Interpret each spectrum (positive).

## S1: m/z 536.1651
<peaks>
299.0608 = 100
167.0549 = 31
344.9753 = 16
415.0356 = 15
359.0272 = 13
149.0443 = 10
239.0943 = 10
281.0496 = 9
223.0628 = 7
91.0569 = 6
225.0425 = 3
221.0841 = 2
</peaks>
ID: Reads as siloxane background ion. RT = 12.7 min

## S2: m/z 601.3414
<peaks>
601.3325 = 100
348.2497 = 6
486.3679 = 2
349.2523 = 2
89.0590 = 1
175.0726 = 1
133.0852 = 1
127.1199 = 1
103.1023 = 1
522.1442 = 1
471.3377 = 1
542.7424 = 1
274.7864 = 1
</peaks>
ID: Fragments with one fitting formula: 133.0852 C6H13O3+, 89.0590 C4H9O2+. RT = 12.7 min

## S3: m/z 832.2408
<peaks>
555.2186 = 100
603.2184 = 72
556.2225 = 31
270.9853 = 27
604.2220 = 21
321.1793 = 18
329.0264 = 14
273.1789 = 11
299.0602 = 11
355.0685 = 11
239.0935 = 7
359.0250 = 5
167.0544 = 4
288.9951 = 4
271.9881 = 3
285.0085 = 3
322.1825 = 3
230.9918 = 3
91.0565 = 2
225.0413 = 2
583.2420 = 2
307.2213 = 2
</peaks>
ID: Reads as siloxane background ion. A better scan would help confirm this. RT = 13.8 min

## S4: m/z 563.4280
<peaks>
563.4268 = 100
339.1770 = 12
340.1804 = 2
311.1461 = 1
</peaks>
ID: Ion formula probably C32H60NaO6+. Likely class: Fatty Acyls. RT = 12.6 min.
Peak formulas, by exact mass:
  563.4268 C32H60NaO6+ precursor
  339.1770 C16H28NaO6+
  311.1461 C14H24NaO6+
Structure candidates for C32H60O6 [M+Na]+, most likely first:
  0.35 tris(2-ethylhexyl) pentane-1,3,5-tricarboxylate, CCCCC(CC)COC(=O)CCC(CCC(=O)OCC(CC)CCCC)C(=O)OCC(CC)CCCC
  0.65 none of these

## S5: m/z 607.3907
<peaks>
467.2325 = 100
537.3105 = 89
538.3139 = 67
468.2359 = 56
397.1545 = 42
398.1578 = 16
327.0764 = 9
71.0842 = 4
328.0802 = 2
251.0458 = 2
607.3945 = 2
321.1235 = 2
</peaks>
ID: C38H56O4P+; most likely C38H55O4P as [M+H]+. No structure assigned. Likely class: Organic phosphoric acids and derivatives. RT = 13.0 min.
Peak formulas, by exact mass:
  607.3945 C38H56O4P+ precursor
  537.3105 C33H46O4P+ loss of C5H10
  467.2325 C28H36O4P+
  397.1545 C23H26O4P+
  327.0764 C18H16O4P+
Structure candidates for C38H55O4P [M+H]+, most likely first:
  0.10 CCC(C)(C)c1ccc(OP(=O)(Oc2ccccc2)Oc2ccc(C(C)(C)CC)cc2C(C)(C)CC)c(C(C)(C)CC)c1 (in silico)
  0.06 CCC(C)(C)c1ccc(OP(=O)(Oc2ccc(C(C)(C)CC)cc2)Oc2ccc(C(C)(C)CC)cc2C(C)(C)CC)cc1 (in silico)
  0.84 none of these

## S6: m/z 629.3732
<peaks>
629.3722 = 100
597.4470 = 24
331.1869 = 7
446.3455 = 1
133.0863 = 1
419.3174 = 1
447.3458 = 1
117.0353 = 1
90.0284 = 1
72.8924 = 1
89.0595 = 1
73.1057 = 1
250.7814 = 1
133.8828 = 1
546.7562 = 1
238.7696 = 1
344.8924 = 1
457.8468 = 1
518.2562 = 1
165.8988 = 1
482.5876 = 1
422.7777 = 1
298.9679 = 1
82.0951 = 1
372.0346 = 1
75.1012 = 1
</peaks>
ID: The ion is C38H55NaO4P+. Another ion of the same compound would help confirm this. RT = 13.4 min

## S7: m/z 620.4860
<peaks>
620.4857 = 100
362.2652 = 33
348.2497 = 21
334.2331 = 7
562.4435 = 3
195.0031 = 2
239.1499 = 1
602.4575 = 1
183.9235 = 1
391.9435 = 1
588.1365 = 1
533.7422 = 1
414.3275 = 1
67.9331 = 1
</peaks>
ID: Candidate ion formulas, none certain: C35H67NNaO6+ 0.08. RT = 12.8 min

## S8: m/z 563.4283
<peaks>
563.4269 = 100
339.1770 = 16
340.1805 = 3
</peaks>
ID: Ion formula probably C32H60NaO6+. RT = 12.5 min.
Peak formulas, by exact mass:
  563.4269 C32H60NaO6+ precursor
  339.1770 C16H28NaO6+

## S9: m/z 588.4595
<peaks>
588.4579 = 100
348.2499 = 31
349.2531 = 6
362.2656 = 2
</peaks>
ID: C34H63NNaO5+; most likely C34H63NO5 as [M+Na]+. No structure assigned. Likely class: Carboxylic acids and derivatives. RT = 13.0 min.
Peak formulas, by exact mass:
  588.4579 C34H63NNaO5+ precursor
  362.2656 C20H37NNaO3+
  348.2499 C19H35NNaO3+
Structure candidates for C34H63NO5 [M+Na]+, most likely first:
  0.30 CC(C)CCCCCCCC=CCCC(=O)OC(CCCCCCCCCCCC(C)C)CC(=O)NCC(=O)O
  0.14 CCCCCC=CCCCCCCCC(=O)OC(CCCCCCCC)CCCCCCCC(=O)NCC(=O)O
  0.03 2-[9-[(Z)-tetradec-9-enoyl]oxyoctadecanoylamino]acetic acid, CCCCC=CCCCCCCCC(=O)OC(CCCCCCCCC)CCCCCCCC(=O)NCC(=O)O
  0.53 none of these

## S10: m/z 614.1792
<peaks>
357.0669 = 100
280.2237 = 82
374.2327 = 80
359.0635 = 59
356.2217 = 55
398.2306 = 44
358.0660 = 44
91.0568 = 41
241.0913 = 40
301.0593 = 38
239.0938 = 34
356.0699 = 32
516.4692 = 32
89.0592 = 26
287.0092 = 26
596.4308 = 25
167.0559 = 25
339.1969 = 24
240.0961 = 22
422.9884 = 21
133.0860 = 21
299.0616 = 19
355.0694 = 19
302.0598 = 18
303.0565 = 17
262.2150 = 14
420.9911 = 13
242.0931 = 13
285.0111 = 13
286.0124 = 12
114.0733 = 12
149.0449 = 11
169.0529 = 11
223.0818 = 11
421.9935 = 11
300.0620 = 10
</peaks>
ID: Fragments with one fitting formula: 167.0559 C6H7N4O2+, 149.0449 C6H5N4O+, 89.0592 C4H9O2+. RT = 13.8 min

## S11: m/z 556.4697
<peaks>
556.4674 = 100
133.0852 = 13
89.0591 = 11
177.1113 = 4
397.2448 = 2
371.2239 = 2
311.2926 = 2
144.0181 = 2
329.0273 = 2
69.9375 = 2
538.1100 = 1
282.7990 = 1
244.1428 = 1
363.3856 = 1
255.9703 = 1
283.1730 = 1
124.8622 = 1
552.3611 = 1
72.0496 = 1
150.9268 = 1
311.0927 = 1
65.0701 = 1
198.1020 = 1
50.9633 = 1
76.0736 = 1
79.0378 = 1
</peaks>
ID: Fragments with one fitting formula: 133.0852 C6H13O3+, 89.0591 C4H9O2+. RT = 12.9 min

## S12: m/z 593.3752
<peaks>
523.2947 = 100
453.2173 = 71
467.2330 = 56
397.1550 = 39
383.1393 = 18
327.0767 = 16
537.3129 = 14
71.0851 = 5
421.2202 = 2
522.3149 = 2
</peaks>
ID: Candidate ion formulas, none certain: C27H53N4O10+ 0.14. Fragments with one fitting formula: 71.0851 C5H11+. RT = 12.7 min

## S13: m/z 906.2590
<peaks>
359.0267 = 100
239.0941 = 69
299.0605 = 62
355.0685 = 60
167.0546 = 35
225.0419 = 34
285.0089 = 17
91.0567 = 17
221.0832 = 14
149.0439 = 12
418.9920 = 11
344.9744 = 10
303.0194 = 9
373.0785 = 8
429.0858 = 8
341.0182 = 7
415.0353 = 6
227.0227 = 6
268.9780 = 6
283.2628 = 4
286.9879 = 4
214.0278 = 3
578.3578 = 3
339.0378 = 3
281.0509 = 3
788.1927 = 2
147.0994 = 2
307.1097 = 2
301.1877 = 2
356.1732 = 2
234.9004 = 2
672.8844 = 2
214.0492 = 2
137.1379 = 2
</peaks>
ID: Reads as siloxane background ion. RT = 13.0 min

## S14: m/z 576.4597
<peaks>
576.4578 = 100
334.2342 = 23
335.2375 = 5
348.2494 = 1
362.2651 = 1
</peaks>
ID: [M+Na]+ of C33H63NO5; probably NAGly 15:0/16:0, CCCCCCCCCCCCCCC(=O)OC(CCCCCCCC)CCCCCCC(=O)NCC(=O)O or a near isomer. Likely class: Carboxylic acids and derivatives. RT = 13.2 min.
Peak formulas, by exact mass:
  576.4578 C33H63NNaO5+ precursor
  348.2494 C19H35NNaO3+
  334.2342 C18H33NNaO3+
Structure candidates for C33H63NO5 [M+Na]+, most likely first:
  0.29 Topostin B-553, CCCCCCCCCCCCCC(CC(=O)NCC(=O)O)OC(=O)CCCCCCCCCCCC(C)C
  0.26 NAGly 15:0/16:0, CCCCCCCCCCCCCCC(=O)OC(CCCCCCCC)CCCCCCC(=O)NCC(=O)O
  0.08 CC(C)CCCCCCCCCCCC(=O)OC(CCCCCCCCCCC(C)C)CC(=O)NCC(=O)O
  0.05 CC(C)CCCCCCCCCCCC(CC(=O)NCC(=O)O)OC(=O)CCCCCCCCCCC(C)C
  0.32 none of these

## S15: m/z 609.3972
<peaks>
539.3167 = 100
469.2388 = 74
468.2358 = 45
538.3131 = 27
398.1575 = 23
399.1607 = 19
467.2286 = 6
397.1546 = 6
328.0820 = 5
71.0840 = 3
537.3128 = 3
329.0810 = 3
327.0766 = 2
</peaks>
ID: Ion formula probably C38H56O4P+. What was isolated is the M+2 isotope of that ion. RT = 13.1 min

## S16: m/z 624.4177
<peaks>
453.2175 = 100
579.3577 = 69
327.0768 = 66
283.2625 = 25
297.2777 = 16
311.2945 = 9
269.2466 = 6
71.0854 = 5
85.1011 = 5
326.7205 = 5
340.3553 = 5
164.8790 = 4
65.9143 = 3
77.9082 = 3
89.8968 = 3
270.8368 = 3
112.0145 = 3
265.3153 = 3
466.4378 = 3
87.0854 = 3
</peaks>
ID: Candidate ion formulas, none certain: C38H59NO4P+ 0.12. Losses from the precursor: C2H7N to 579.3577. Fragments with one fitting formula: 85.1011 C6H13+, 71.0854 C5H11+. RT = 12.8 min

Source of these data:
Source given for the study: environmental samples
Acquired on: LTQ Orbitrap Elite
This injection: material: seawater or river water; method: LC-MS/MS positive mode, LTQ Orbitrap Elite; extract: PPL solid-phase extraction; setting: pier ocean water; latitude and longitude as deposited: 32.58 N, 117.14 W; site: Imperial Beach
Project: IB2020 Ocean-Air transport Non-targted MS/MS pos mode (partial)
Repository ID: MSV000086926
